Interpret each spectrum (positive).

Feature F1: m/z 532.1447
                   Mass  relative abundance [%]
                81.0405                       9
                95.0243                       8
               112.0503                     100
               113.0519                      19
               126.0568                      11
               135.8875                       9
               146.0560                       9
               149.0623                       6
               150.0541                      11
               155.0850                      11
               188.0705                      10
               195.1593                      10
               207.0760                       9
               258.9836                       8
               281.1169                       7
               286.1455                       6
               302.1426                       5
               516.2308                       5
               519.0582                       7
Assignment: Tentatively Cc1cn(C2CC(OP(=O)(O)OCC3OC(n4ccc(N)nc4=O)CC3O)C(CO)O2)c(=O)[nH]c1=O (C19H26N5O11P, [M+H]+). Confidence 0.60. tR 44 s.
Peak formulas, by exact mass: 207.0760 = C10H11N2O3+; 195.1593 = C10H19N4+; 155.0850 = C12H11+; 146.0560 = C4H8N3O3+; 112.0503 = C4H6N3O+
Structure candidates for C19H26N5O11P [M+H]+, most likely first: Cc1cn(C2CC(OP(=O)(O)OCC3OC(n4ccc(N)nc4=O)CC3O)C(CO)O2)c(=O)[nH]c1=O (0.60); other (0.40)

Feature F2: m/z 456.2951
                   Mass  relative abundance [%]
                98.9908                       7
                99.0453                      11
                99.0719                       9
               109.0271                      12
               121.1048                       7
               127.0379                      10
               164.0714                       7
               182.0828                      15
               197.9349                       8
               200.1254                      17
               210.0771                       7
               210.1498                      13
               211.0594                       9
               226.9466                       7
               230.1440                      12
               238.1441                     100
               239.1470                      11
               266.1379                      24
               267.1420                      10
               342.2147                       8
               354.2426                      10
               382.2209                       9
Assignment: Fragments with one fitting formula: 99.0453 C5H7O2+. tR 438 s.

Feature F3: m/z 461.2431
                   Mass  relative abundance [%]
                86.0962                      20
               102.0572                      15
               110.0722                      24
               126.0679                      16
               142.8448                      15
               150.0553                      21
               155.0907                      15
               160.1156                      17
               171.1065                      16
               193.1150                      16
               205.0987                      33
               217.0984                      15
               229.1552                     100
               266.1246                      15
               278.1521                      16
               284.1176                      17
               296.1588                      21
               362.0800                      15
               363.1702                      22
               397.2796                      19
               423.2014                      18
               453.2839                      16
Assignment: Fragments with one fitting formula: 86.0962 C5H12N+. Commonly read as 86.0962 (leucine or isoleucine immonium), though other structures fit. tR 204 s.

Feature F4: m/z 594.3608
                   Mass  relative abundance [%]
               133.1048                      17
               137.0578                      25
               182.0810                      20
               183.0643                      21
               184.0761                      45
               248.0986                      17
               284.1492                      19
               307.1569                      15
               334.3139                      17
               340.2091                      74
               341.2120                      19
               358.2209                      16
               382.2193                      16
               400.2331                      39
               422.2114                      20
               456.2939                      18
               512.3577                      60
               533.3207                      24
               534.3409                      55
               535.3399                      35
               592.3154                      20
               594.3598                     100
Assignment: Neutral losses: C2H4O2 to 534.3409. tR 494 s.

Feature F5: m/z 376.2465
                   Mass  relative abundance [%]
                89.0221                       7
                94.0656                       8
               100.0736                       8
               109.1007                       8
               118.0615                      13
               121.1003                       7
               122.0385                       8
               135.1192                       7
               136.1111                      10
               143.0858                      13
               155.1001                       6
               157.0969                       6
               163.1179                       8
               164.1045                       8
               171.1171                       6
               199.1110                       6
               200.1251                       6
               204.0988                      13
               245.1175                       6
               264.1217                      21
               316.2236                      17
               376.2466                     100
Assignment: Tentative composition C22H34NO4+. This scan alone may not settle the call. tR 473 s.

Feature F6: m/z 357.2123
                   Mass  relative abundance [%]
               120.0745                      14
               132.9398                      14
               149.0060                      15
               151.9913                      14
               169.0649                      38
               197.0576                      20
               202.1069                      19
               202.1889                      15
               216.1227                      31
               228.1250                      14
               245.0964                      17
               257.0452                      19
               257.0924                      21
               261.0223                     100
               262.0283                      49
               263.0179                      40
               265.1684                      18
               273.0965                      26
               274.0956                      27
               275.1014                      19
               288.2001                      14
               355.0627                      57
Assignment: Unassigned. tR 223 s.

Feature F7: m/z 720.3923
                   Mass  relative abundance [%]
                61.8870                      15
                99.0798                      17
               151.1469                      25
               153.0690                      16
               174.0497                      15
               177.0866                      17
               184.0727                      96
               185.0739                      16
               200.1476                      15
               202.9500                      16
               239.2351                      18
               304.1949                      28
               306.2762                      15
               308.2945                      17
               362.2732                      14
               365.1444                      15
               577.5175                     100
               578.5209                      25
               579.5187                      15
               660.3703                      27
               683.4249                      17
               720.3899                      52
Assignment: Neutral losses: C2H4O2 to 660.3703. tR 487 s.

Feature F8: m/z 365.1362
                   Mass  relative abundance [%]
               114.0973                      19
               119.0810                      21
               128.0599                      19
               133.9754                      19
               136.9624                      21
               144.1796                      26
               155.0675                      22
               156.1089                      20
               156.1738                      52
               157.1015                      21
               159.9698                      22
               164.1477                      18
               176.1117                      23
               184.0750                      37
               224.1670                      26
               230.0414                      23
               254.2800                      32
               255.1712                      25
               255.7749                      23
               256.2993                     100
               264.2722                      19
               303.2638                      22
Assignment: Fragments with one fitting formula: 157.1015 C12H13+, 156.1738 C10H22N+, 119.0810 C4H11N2O2+. tR 498 s.

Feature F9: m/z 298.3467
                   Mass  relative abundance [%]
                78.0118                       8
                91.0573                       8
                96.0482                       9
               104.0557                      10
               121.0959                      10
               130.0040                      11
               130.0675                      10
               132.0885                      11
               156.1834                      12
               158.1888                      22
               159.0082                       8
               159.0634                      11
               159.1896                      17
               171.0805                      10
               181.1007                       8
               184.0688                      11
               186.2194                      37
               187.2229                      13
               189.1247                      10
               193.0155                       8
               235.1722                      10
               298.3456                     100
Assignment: Tentative composition C20H44N+. Much of the strong signal is not assigned to this ion. tR 433 s.

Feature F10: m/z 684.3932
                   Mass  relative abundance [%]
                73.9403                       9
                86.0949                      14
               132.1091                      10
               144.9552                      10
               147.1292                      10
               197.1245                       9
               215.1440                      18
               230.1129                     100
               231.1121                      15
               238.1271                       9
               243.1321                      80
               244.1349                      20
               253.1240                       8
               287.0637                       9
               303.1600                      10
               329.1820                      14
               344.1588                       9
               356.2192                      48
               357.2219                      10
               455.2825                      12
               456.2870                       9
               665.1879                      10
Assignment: Likely formula C31H53N7O10 ([M+H]+, ion C31H54N7O10+). This scan alone may not settle the call. Confidence 0.77. tR 203 s.
Peak formulas, by exact mass: 456.2870 = C26H38N3O4+; 231.1121 = C13H15N2O2+; 230.1129 = C9H16N3O4+; 215.1440 = C15H19O+; 197.1245 = C5H17N4O4+

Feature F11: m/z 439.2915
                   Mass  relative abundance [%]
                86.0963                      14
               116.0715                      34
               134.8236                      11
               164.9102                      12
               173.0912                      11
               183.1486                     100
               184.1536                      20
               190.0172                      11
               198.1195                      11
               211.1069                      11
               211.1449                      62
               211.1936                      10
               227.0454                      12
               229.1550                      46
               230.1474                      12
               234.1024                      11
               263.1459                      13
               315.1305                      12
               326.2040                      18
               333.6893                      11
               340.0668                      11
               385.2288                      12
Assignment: Tentative composition C22H39N4O5+. Confidence 0.58. tR 213 s.
Peak formulas, by exact mass: 234.1024 = C15H12N3+; 229.1550 = C11H21N2O3+; 227.0454 = C12H7N2O3+; 211.1449 = C11H19N2O2+; 211.1069 = C10H15N2O3+; 183.1486 = C10H19N2O+; 173.0912 = C7H13N2O3+; 116.0715 = C5H10NO2+; 86.0963 = C5H12N+

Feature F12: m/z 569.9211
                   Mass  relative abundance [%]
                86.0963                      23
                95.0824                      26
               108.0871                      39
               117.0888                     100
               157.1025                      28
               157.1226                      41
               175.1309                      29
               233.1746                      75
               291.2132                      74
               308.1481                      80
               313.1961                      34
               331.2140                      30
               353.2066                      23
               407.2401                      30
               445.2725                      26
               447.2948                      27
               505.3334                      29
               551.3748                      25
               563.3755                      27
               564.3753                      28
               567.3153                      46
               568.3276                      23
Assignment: Fragments with one fitting formula: 157.1025 C12H13+, 86.0963 C5H12N+. Commonly read as 86.0963 (leucine or isoleucine immonium), though other structures fit. tR 486 s.

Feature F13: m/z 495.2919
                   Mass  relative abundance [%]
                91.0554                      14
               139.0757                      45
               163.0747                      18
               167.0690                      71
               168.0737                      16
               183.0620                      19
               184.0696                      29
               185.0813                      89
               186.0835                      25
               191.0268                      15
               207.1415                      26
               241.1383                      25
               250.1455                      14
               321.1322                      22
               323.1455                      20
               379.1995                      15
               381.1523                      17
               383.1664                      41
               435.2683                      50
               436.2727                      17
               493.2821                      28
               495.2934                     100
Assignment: Neutral losses: C2H4O2 to 435.2683. Fragments with one fitting formula: 91.0554 C7H7+. Commonly read as 91.0554 (benzyl or tropylium), though other structures fit. tR 502 s.

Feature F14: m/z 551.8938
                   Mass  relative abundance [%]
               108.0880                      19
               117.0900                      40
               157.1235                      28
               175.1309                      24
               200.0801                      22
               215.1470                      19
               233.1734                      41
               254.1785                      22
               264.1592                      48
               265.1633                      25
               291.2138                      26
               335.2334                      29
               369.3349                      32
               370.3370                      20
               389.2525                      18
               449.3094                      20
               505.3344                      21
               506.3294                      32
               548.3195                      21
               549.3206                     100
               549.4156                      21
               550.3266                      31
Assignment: Fragments with one fitting formula: 157.1235 C9H17O2+. tR 473 s.

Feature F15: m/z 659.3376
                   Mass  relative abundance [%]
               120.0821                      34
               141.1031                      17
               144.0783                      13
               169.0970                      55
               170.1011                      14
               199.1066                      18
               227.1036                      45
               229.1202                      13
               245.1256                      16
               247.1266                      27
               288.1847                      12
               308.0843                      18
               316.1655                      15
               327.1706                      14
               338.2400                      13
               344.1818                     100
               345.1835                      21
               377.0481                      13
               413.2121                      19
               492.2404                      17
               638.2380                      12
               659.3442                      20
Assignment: Fragments with one fitting formula: 141.1031 C7H13N2O+, 120.0821 C8H10N+. Commonly read as 120.0821 (phenylalanine immonium), though other structures fit. tR 226 s.

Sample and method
Study organism: Homo sapiens
Acquired on: maXis
Preparation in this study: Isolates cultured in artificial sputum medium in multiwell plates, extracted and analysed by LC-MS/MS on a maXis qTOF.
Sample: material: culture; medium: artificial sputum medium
Study: CF Strains ASM Media
MassIVE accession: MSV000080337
